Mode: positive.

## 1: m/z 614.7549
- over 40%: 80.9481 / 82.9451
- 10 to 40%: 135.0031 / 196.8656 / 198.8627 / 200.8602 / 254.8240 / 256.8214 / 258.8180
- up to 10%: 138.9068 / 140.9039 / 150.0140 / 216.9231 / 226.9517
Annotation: Reads as inorganic or metal-containing ion. It comes off at 0.3 min.

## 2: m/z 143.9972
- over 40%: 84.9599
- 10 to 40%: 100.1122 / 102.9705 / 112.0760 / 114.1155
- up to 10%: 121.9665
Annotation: No formula scored well. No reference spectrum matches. It comes off at 1.3 min.

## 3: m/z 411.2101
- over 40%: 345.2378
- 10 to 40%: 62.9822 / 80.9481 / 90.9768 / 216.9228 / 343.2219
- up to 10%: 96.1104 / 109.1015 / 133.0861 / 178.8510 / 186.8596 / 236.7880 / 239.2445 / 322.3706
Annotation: Small ions: 133.0861 C6H13O3+, 109.1015 C8H13+. No formula scored well. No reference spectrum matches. It comes off at 6.7 min.

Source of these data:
Sample origin: Homo sapiens
Acquired on: Q Exactive
Material: serum
Project: U19 T1000 Serum Untargeted Metabolomics
Tags: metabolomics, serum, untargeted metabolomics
